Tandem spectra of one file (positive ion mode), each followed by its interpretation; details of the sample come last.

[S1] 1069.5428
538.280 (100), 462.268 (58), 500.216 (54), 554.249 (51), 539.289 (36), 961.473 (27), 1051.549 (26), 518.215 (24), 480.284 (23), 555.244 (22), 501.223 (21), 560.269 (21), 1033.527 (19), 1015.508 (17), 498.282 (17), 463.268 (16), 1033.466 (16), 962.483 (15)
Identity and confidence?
Composition C52H90KN2O14S2+; not identified further. Another ion of the same compound would help confirm this. Elutes at 4.3 min.

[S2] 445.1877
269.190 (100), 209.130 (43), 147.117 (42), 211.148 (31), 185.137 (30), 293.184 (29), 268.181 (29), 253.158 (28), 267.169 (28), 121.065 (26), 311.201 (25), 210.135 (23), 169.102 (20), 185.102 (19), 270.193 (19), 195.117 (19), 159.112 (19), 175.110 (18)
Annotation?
Small ions: 147.117 C11H15+. Candidate ion formulas, none certain: C22H29N4O4S+ 0.10. Elutes at 3.9 min.

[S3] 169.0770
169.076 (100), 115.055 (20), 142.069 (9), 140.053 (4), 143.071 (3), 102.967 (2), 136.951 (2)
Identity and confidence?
Tentatively Norharman, c1ccc2c(c1)[nH]c1cnccc12 (C11H8N2, [M+H]+). Elutes at 2.6 min.
Peaks:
- 115.055 = C9H7+ loss of C2H2N2
- 169.076 = C11H9N2+ precursor
Candidates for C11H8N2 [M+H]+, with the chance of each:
- 52% Norharman, c1ccc2c(c1)[nH]c1cnccc12
- 4% 5-Carboline, c1ccc2c(c1)[nH]c1ccncc12
- 44% other

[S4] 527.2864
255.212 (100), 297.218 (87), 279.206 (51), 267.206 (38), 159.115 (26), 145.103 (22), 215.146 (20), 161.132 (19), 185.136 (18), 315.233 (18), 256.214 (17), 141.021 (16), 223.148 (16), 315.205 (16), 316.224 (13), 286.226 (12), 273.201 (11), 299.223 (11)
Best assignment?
Best ion formula, uncertain: C27H43O10+. This scan alone may not settle the call. Elutes at 3.6 min.
Peaks:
- 159.115 = C12H15+
- 161.132 = C12H17+
- 223.148 = C17H19+
- 255.212 = C19H27+
- 297.218 = C21H29O+
- 315.233 = C21H31O2+

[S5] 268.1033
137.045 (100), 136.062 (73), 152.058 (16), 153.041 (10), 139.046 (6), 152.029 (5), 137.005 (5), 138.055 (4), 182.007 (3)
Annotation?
[M+H]+ of C10H13N5O4, probably Adenosine, Nc1ncnc2c1ncn2C1OC(CO)C(O)C1O. This scan alone may not settle the call. Elutes at 0.4 min.
Peaks:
- 136.062 = C5H6N5+ protonated adenine
- 137.045 = C5H5N4O+
Candidates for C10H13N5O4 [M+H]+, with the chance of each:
- 73% Adenosine, Nc1ncnc2c1ncn2C1OC(CO)C(O)C1O
- 27% other

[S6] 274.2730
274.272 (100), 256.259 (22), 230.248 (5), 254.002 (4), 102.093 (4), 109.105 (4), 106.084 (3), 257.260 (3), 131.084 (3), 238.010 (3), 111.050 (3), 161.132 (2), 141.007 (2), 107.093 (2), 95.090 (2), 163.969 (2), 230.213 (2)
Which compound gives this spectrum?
Composition C16H36NO2+; not identified further. This scan alone may not settle the call. Elutes at 4.8 min.

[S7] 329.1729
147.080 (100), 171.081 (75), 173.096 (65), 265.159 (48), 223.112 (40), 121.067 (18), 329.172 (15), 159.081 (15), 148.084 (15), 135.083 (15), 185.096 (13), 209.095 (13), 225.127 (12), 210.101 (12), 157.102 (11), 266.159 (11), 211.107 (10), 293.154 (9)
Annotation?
Composition C20H25O4+; not identified further. This scan alone may not settle the call. Elutes at 4.0 min.
Peaks:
- 147.080 = C10H11O+
- 157.102 = C12H13+
- 159.081 = C11H11O+
- 171.081 = C12H11O+
- 173.096 = C12H13O+
- 185.096 = C13H13O+
- 209.095 = C15H13O+
- 223.112 = C16H15O+
- 225.127 = C16H17O+
- 265.159 = C19H21O+ loss of CH2O2 + H2O
- 293.154 = C20H21O2+ loss of 2 H2O
- 329.172 = C20H25O4+ precursor

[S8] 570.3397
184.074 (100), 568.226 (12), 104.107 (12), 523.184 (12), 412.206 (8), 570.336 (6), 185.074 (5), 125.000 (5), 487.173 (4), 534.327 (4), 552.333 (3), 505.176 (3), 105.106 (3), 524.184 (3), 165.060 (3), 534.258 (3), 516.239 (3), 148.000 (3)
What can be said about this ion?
A weak lead: LPC 18:1;O3, C26H52NO10P, [M+H]+. This scan alone may not settle the call. Elutes at 3.9 min.
Peaks:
- 104.107 = C5H14NO+
- 125.000 = C2H6O4P+
- 412.206 = C17H35NO8P+
- 570.336 = C26H53NO10P+ precursor

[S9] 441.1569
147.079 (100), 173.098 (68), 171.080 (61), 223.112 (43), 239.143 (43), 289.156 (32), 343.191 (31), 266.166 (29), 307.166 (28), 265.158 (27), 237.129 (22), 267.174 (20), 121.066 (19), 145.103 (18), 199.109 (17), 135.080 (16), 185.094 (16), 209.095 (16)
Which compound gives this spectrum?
[M+H]+ of C21H28O8S; a weak lead is CC12C=CC(=O)C=C1CCC1C2C(O)CC2(C)C1CCC2(O)C(=O)COS(=O)(=O)O or something close to it. Class: Steroids and steroid derivatives. Elutes at 4.0 min.
Peaks:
- 121.066 = C8H9O+
- 135.080 = C9H11O+
- 145.103 = C8H17S+
- 147.079 = C10H11O+
- 171.080 = C12H11O+
- 173.098 = C9H17OS+
- 185.094 = C13H13O+
- 209.095 = C15H13O+
- 223.112 = C16H15O+
- 239.143 = C17H19O+
- 343.191 = C21H27O4+ loss of H2O4S
Candidates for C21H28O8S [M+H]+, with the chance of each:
- 43% CC12C=CC(=O)C=C1CCC1C2C(O)CC2(C)C1CCC2(O)C(=O)COS(=O)(=O)O
- 15% CC12C=CC(=O)C=C1CCC1C2C(O)CC2(C)C1CCC2(OS(=O)(=O)O)C(=O)CO
- 42% other

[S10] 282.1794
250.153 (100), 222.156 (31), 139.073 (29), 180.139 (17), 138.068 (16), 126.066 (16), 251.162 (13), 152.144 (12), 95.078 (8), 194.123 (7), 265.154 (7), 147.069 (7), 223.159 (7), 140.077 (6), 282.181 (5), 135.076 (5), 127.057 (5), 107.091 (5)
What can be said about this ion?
Likely formula C14H23N3O3 ([M+H]+, ion C14H24N3O3+). Elutes at 4.0 min.
Peaks:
- 126.066 = C5H8N3O+
- 135.076 = C4H11N2O3+
- 152.144 = C10H18N+
- 180.139 = C11H18NO+
- 250.153 = C13H20N3O2+ loss of CH4O
- 265.154 = C14H21N2O3+ loss of NH3
- 282.181 = C14H24N3O3+ precursor

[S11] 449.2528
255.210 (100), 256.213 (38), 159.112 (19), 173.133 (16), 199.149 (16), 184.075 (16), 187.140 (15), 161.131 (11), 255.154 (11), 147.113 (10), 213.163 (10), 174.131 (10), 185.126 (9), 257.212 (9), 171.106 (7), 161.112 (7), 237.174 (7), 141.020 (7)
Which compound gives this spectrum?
Best ion formula, uncertain: C25H37O7+. Elutes at 4.1 min.
Peaks:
- 161.131 = C12H17+
- 173.133 = C13H17+
- 199.149 = C15H19+
- 213.163 = C16H21+
- 255.210 = C19H27+

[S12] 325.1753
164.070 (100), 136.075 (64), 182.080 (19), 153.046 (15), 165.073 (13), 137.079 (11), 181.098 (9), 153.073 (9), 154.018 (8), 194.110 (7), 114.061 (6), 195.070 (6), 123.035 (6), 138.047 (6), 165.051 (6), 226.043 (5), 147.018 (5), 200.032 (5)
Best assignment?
Best ion formula, uncertain: C16H25N2O5+. The call may need more than this one scan. Elutes at 3.1 min.
Peaks:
- 136.075 = C8H10NO+
- 164.070 = C9H10NO2+
- 165.051 = C4H9N2O5+
- 181.098 = C9H13N2O2+
- 182.080 = C9H12NO3+

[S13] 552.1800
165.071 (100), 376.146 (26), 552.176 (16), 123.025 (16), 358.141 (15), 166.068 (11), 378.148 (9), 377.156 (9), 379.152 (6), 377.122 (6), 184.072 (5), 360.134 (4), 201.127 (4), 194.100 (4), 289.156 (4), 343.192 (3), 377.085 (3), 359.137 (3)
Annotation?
[M+H]+ of C27H31ClFNO8; a weak lead is Haloperidol glucuronide, O=C(CCCN1CCC(OC2OC(C(=O)O)C(O)C(O)C2O)(c2ccc(Cl)cc2)CC1)c1ccc(F)cc1 or something close to it. Class: Organooxygen compounds. Elutes at 3.7 min.
Peaks:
- 123.025 = C7H4FO+
- 165.071 = C10H10FO+
- 184.072 = C6H15ClNO3+
- 376.146 = C21H24ClFNO2+
- 377.122 = C19H21O8+
- 552.176 = C27H32ClFNO8+ precursor
Candidates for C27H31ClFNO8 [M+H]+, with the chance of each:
- 53% Haloperidol glucuronide, O=C(CCCN1CCC(OC2OC(C(=O)O)C(O)C(O)C2O)(c2ccc(Cl)cc2)CC1)c1ccc(F)cc1
- 4% O=C(CCCN1CCC(OC2OC(C(=O)O)C(O)C(O)C2O)(c2ccc(Cl)cc2)CC1)c1ccccc1F (in silico)
- 43% other

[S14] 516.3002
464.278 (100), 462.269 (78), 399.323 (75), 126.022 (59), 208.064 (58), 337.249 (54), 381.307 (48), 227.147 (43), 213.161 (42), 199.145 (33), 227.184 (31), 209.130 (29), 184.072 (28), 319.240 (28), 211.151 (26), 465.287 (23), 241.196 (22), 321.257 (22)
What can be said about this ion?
Likely Taurocholic acid, CC(CCC(=O)NCCS(=O)(=O)O)C1CCC2C3C(O)CC4CC(O)CCC4(C)C3CC(O)C12C or a close isomer (C26H45NO7S, [M+H]+). Elutes at 4.9 min.
Peaks:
- 126.022 = C2H8NO3S+
- 199.145 = C15H19+
- 208.064 = C7H14NO4S+
- 209.130 = C16H17+
- 211.151 = C13H23S+
- 213.161 = C16H21+
- 227.147 = C13H23OS+
- 227.184 = C14H27S+
- 319.240 = C24H31+
- 337.249 = C24H33O+
- 462.269 = C26H40NO4S+ loss of 3 H2O
Candidates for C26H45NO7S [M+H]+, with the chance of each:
- 31% Taurocholic acid, CC(CCC(=O)NCCS(=O)(=O)O)C1CCC2C3C(O)CC4CC(O)CCC4(C)C3CC(O)C12C
- 4% CC(CCC(=O)NCCS(=O)(=O)O)C1CCC2C3(O)CCC4CC(O)CCC4(C)C3CC(O)C12C
- 3% CC(CCC(=O)NCCS(=O)(=O)O)C1CCC2C3C(O)CC4CC(O)CCC4(C)C3C(O)CC12C
- 3% CC(CCC(=O)NCCS(=O)(=O)O)C1CCC2C3CC(O)C4CC(O)CCC4(C)C3CC(O)C12C
- 59% other

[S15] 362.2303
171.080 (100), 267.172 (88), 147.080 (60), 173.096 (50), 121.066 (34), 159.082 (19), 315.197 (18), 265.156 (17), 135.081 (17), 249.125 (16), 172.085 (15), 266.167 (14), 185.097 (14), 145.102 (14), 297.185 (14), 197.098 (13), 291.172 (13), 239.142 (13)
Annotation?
Likely formula C21H28O4 ([M+NH4]+, ion C21H32NO4+). Class: Steroids and steroid derivatives. Elutes at 3.8 min.
Peaks:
- 121.066 = C8H9O+
- 135.081 = C9H11O+
- 145.102 = C11H13+
- 147.080 = C10H11O+
- 171.080 = C12H11O+
- 173.096 = C12H13O+
- 185.097 = C13H13O+
- 249.125 = C18H17O+
- 265.156 = C19H21O+ loss of C2H11NO3
- 267.172 = C19H23O+ loss of C2H9NO3
- 291.172 = C21H23O+ loss of H9NO3
- 297.185 = C20H25O2+ loss of CH7NO2
- 315.197 = C20H27O3+ loss of CH5NO
Candidates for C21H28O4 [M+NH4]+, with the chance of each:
- 35% Deprodone, CC(=O)C1(O)CCC2C3CCC4=CC(=O)C=CC4(C)C3C(O)CC21C
- 65% other

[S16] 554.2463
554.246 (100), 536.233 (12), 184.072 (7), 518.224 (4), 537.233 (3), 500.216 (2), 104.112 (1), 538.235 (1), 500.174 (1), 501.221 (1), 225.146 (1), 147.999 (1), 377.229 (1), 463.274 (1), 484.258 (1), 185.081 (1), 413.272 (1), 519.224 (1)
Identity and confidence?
Neutral losses: H2O to 536.233, 2 H2O to 518.224, 3 H2O to 500.216. Elutes at 4.3 min.

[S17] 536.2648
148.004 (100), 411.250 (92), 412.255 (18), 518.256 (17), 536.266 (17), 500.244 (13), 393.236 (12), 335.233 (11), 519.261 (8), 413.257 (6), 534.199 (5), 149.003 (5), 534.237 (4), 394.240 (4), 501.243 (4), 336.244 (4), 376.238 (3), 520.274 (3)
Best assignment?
[M+Na]+ of C26H43NO7S; a weak lead is CC(CCC(=O)NCCS(=O)(=O)O)C1CCC2C3C(O)CC4CC(O)CCC4(C)C3CC(=O)C12C or something close to it. Class: Steroids and steroid derivatives. Elutes at 4.0 min.
Peaks:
- 149.003 = C6H6NaOS+
- 518.256 = C26H41NNaO6S+ loss of H2O
- 536.266 = C26H43NNaO7S+ precursor

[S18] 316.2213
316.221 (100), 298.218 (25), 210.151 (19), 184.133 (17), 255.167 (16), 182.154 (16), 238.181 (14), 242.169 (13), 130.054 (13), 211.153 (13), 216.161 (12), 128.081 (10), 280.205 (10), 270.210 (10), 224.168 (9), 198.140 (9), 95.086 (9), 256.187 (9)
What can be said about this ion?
Small ions: 95.086 C7H11+. Elutes at 3.5 min.

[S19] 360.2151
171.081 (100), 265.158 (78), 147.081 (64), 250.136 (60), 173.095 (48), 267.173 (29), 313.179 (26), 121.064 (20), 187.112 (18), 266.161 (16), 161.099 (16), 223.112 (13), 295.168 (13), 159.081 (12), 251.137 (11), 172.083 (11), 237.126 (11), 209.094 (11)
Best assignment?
Best ion formula, uncertain: C21H30NO4+. Elutes at 3.5 min.
Peaks:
- 121.064 = C8H9O+
- 147.081 = C10H11O+
- 159.081 = C11H11O+
- 171.081 = C12H11O+
- 173.095 = C12H13O+
- 187.112 = C13H15O+
- 265.158 = C19H21O+ loss of C2H9NO3
- 267.173 = C19H23O+ loss of C2H7NO3
- 295.168 = C20H23O2+ loss of CH7NO2
- 313.179 = C20H25O3+ loss of CH5NO

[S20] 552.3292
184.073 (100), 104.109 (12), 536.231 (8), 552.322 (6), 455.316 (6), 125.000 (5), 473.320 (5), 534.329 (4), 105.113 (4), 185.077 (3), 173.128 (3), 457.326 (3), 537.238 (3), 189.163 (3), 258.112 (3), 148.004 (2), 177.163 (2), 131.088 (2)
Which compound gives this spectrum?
Best ion formula, uncertain: C26H51NO9P+. Elutes at 4.5 min.
Peaks:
- 125.000 = C2H6O4P+
- 184.073 = C5H15NO4P+
- 552.322 = C26H51NO9P+ precursor

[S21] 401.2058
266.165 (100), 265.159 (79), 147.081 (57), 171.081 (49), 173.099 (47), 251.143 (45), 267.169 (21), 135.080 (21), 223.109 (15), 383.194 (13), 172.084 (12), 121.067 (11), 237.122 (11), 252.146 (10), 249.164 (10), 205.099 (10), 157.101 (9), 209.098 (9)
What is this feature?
Neutral losses: H2O to 383.194. Elutes at 3.8 min.

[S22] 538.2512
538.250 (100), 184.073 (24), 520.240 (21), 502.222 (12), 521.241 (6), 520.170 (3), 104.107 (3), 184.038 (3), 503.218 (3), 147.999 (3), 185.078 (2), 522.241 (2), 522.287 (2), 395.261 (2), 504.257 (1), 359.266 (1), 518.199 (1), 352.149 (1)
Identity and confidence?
Neutral losses: H2O to 520.240, H2O + NH3 to 503.218. Small ions: 104.107 C5H14NO+. Elutes at 4.8 min.

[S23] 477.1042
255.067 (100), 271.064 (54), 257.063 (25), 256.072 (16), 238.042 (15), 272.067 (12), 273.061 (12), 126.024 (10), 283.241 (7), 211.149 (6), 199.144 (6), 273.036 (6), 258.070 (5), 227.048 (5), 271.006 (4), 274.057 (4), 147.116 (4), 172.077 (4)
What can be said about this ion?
[M+H]+ of C22H21ClN2O8; a weak lead is CN1C(=O)C(OC2OC(C(=O)O)C(O)C(O)C2O)N=C(c2ccccc2)c2cc(Cl)ccc21 or something close to it. This scan alone may not settle the call. Elutes at 3.9 min.
Peaks:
- 147.116 = C11H15+
- 172.077 = C11H10NO+
- 211.149 = C16H19+
- 238.042 = C15H9ClN+
- 257.063 = C11H13O7+
- 271.064 = C15H12ClN2O+
Candidates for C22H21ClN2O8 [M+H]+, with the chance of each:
- 56% CN1C(=O)C(OC2OC(C(=O)O)C(O)C(O)C2O)N=C(c2ccccc2)c2cc(Cl)ccc21
- 44% other

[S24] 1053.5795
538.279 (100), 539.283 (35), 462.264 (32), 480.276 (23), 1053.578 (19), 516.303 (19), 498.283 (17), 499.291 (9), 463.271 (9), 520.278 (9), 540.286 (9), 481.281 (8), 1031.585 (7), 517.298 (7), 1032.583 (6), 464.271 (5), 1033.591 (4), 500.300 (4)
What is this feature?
Composition C52H90N2NaO14S2+; not identified further. Much of the strong signal is not assigned to this ion. Elutes at 4.3 min.

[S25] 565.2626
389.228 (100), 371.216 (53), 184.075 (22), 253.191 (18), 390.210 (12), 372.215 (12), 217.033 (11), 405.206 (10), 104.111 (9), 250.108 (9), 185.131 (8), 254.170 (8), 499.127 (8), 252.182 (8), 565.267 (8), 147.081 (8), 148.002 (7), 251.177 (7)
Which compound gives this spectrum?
Composition C27H42NaO11+; not identified further. This scan alone may not settle the call. Elutes at 3.7 min.
Peaks:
- 147.081 = C10H11O+
- 389.228 = C21H34NaO5+

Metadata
Source given for the study: animalia
Instrument: maXis
Preparation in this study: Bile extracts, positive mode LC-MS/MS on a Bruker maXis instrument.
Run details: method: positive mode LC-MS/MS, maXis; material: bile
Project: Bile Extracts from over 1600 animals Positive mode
